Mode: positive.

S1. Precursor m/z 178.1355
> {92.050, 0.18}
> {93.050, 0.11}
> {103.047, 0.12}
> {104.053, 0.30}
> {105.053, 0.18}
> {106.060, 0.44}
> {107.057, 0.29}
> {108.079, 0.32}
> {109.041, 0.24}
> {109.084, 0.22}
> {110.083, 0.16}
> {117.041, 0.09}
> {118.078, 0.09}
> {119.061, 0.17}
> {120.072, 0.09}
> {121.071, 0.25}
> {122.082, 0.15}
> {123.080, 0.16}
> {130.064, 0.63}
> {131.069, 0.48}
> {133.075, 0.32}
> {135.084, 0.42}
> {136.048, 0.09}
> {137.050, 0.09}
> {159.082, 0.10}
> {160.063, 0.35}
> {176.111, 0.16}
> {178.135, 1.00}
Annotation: Mass differences fit C3H9N to 119.061. Retention 275 s.

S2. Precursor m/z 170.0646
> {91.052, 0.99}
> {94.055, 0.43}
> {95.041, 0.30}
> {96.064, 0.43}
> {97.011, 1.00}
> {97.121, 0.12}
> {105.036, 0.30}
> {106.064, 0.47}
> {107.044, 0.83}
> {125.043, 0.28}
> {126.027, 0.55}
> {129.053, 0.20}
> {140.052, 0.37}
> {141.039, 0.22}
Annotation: Mass differences fit CH2O to 140.052, CH3NO to 125.043, C2H2O3 to 96.064. Retention 276 s.

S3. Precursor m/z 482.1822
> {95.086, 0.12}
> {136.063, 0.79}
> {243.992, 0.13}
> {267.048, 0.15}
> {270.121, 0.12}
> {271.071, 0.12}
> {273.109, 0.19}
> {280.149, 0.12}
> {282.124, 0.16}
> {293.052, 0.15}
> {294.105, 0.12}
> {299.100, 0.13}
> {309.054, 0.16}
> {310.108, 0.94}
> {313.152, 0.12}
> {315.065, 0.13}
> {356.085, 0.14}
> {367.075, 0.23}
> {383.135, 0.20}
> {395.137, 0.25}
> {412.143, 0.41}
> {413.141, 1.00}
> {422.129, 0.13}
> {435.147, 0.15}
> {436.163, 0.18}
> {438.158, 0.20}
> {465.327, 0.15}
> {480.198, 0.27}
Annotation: Low-mass fragments fit 95.086 C7H11+. Retention 285 s.

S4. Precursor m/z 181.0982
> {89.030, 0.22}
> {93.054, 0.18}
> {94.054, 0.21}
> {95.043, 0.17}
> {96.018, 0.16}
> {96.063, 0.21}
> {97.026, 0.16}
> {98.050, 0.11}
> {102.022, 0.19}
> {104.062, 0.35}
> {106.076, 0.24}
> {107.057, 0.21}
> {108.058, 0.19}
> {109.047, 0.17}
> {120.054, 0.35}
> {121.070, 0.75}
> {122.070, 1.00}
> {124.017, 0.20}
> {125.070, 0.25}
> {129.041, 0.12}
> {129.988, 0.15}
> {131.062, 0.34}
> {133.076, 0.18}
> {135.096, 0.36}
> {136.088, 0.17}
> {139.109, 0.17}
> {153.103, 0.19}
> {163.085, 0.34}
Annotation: The ion is C9H13N2O2+. This scan alone may not settle the call. Retention 304 s.

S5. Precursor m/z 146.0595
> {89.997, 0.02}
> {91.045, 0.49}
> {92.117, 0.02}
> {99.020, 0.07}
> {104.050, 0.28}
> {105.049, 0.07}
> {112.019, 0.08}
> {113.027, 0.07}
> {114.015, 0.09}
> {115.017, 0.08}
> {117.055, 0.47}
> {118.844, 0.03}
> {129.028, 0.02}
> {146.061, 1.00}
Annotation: The ion is C9H8NO+. This scan alone may not settle the call. Retention 305 s.
Peaks: 104.050 = C7H6N+ loss of C2H2O; 146.061 = C9H8NO+ (precursor)

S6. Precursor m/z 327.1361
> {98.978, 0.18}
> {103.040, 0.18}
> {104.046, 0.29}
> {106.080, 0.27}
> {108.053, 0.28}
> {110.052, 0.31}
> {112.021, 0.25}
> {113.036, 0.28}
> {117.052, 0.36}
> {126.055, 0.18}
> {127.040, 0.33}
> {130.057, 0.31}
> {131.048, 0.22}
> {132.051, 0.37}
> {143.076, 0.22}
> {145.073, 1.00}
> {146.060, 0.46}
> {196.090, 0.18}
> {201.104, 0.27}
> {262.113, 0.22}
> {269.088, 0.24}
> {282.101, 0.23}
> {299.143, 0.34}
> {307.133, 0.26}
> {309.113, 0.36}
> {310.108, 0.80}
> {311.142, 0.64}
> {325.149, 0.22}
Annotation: Mass differences fit NH3 to 310.108. Low-mass fragments fit 117.052 C5H9O3+. Tentative formulas, best first: C15H23N2O4S+ 0.38. Retention 307 s.

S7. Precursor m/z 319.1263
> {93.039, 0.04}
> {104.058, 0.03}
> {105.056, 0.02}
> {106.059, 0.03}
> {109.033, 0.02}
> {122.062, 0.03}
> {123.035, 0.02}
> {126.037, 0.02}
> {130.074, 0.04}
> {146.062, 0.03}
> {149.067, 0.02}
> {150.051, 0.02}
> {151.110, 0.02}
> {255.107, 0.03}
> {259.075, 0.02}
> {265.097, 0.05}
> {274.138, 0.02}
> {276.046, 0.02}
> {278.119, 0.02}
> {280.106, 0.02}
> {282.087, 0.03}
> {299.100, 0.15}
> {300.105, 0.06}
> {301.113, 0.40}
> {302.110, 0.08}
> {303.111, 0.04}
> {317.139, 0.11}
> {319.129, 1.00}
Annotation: Mass differences fit H2O to 301.113. Tentative formulas, best first: C17H17F2N2O2+ 0.25. Retention 310 s.

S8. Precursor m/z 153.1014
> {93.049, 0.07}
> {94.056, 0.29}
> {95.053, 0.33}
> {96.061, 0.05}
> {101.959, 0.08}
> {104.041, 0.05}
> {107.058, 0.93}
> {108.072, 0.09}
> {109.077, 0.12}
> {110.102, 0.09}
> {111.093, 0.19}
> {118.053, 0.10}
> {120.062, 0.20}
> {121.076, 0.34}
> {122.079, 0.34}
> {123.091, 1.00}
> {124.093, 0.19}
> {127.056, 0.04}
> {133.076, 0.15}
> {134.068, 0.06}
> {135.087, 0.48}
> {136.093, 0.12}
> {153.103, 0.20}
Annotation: Likely formula C8H12N2O ([M+H]+, ion C8H13N2O+). This scan alone may not settle the call. Retention 311 s.
Peaks: 107.058 = C6H7N2+ loss of C2H6O; 109.077 = C6H9N2+ loss of C2H4O; 111.093 = C6H11N2+ loss of C2H2O; 121.076 = C7H9N2+ loss of CH4O; 123.091 = C7H11N2+ loss of CH2O; 153.103 = C8H13N2O+ (precursor)
Candidates for C8H12N2O [M+H]+, with the chance of each: 2-(3,6-dimethylpyrazin-2-yl)ethanol, Cc1cnc(C)c(CCO)n1 (30%); 2-(5,6-dimethylpyrazin-2-yl)ethanol, Cc1ncc(CCO)nc1C (6%); Cc1cnc(CCO)c(C)n1 (in silico) (5%); something else (59%)

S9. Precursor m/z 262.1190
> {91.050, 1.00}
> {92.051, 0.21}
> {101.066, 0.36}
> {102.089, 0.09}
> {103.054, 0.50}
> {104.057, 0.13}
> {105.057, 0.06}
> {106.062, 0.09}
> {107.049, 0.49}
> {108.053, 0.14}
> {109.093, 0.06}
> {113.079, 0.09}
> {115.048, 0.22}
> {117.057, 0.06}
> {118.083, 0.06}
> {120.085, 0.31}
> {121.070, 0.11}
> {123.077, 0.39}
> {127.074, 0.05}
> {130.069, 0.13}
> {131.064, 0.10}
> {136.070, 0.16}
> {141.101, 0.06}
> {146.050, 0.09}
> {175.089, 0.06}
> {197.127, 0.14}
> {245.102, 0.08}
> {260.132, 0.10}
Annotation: Tentative composition C13H16N3O3+. Retention 315 s.
Peaks: 91.050 = C2H7N2O2+; 102.089 = C5H12NO+; 103.054 = C8H7+; 107.049 = C7H7O+; 115.048 = C4H7N2O2+; 123.077 = C3H11N2O3+; 127.074 = C7H11O2+; 136.070 = C3H10N3O3+; 141.101 = C7H13N2O+

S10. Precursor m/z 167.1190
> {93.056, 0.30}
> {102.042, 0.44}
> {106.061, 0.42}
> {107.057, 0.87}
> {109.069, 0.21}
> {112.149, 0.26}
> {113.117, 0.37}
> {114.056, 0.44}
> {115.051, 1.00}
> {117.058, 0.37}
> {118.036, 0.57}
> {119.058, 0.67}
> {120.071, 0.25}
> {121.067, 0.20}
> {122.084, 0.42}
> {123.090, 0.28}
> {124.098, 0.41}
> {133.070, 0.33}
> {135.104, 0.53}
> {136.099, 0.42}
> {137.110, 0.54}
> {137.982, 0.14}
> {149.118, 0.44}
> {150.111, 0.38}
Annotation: Unassigned. Retention 318 s.

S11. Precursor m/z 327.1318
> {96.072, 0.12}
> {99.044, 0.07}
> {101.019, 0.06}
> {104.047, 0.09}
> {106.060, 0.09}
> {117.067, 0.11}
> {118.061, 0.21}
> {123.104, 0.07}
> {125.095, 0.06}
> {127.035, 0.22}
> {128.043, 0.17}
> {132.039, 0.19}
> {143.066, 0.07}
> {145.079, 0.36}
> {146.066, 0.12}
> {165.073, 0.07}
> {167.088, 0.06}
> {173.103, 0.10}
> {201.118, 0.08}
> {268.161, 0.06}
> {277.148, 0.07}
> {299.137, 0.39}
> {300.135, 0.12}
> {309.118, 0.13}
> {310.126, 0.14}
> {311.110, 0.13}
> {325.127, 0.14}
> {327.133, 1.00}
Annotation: Mass differences fit H2O to 309.118, CO to 299.137. Retention 321 s.

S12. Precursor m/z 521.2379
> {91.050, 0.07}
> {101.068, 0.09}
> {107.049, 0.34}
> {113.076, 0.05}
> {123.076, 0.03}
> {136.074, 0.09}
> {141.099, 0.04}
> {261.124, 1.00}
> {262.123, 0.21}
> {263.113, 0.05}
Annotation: The ion is C28H33N4O6+. This scan alone may not settle the call. Retention 321 s.
Peaks: 91.050 = C2H7N2O2+; 107.049 = C7H7O+; 136.074 = C8H10NO+; 262.123 = C18H16NO+; 263.113 = C12H15N4O3+

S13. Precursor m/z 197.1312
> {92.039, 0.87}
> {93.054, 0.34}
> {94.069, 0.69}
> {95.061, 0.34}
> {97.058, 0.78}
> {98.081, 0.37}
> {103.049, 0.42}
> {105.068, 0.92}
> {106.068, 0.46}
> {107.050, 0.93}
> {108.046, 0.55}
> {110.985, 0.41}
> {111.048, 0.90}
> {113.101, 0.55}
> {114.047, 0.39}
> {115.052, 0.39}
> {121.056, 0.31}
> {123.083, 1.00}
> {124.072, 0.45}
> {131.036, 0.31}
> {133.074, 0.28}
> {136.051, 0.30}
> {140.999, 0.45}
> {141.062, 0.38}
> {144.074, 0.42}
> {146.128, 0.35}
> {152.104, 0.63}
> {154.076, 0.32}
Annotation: Mass differences fit C3H9NO2 to 106.068. Retention 323 s.

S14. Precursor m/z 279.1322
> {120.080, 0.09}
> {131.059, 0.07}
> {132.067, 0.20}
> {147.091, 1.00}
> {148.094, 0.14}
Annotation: [M+H]+ of C14H18N2O4, probably alpha-ribazole, Cc1cc2ncn(C3OC(CO)C(O)C3O)c2cc1C. This scan alone may not settle the call. Retention 328 s.
Peaks: 120.080 = C8H10N+; 131.059 = C8H7N2+; 132.067 = C5H10NO3+; 147.091 = C9H11N2+ (*n1cnc2cc(C)c(C)cc21)
Candidates for C14H18N2O4 [M+H]+, with the chance of each: alpha-ribazole, Cc1cc2ncn(C3OC(CO)C(O)C3O)c2cc1C (76%); something else (24%)

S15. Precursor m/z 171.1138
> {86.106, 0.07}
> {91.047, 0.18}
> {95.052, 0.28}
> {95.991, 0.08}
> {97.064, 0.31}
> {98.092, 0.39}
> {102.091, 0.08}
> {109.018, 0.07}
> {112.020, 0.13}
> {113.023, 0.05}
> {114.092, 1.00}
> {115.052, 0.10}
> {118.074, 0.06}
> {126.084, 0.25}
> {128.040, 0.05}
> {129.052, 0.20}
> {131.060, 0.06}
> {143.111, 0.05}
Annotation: Tentative composition C8H15N2O2+. Much of the strong signal is not assigned to this ion. Retention 329 s.

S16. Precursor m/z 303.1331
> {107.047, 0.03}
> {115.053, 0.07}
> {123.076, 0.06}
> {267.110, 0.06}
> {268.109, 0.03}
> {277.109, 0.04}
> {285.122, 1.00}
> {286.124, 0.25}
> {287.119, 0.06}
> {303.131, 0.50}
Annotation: Mass differences fit H2O to 285.122. Tentative formulas, best first: C17H17F2N2O+ 0.80. If right, neutral C17H16F2N2O, [M+H]+. If C17H17F2N2O+: peaks explained: 285.122 C17H15F2N2+, 115.053 C9H7+. Retention 331 s.

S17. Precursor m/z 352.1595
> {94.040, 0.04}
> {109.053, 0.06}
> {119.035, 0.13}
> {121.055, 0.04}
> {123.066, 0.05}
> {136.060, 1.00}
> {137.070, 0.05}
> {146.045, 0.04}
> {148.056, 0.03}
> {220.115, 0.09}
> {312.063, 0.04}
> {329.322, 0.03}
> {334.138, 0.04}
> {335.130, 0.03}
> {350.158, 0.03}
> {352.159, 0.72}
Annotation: Likely formula C15H21N5O5 ([M+H]+, ion C15H22N5O5+). Likely class: Purine nucleosides. Retention 335 s.
Peaks: 94.040 = C4H4N3+; 137.070 = C7H9N2O+; 352.159 = C15H22N5O5+ (precursor)

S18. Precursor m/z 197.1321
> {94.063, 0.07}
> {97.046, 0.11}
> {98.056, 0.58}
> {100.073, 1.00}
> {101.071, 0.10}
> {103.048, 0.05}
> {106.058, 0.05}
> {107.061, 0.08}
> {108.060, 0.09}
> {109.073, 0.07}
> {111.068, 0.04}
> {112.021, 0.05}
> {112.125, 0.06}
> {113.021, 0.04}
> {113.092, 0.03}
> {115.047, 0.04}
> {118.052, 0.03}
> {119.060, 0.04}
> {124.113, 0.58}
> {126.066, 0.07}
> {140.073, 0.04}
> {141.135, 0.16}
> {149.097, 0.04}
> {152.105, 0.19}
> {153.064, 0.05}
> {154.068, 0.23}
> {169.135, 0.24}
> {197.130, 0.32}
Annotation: Mass differences fit CO to 169.135. Retention 344 s.

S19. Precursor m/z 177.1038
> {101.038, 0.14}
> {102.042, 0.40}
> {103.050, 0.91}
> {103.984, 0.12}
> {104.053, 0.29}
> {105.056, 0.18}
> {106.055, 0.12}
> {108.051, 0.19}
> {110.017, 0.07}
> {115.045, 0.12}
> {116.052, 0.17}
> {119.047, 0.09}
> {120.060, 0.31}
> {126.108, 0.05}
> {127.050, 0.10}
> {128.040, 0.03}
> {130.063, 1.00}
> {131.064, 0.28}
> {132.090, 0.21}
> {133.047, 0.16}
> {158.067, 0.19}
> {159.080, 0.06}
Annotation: Tentative composition C10H13N2O+. This scan alone may not settle the call. Much of the strong signal is not assigned to this ion. Retention 352 s.

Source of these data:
Source: Streptomyces fradiae
MS platform: micrOTOF-Q II
Study design: Marine bacteria isolates were grown in A1 liquid medium and extracted with ethyl acetate for molecular networking. Isolates are annotated with insecticidal and cytotoxic activity and origin.
Insecticidal activity class: A
Extract: ethyl acetate
Medium: A1 liquid medium
Material: bacterial culture extract
Method: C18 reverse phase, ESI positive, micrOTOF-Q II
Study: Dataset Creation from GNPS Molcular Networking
Tags: Marine, Bacteria
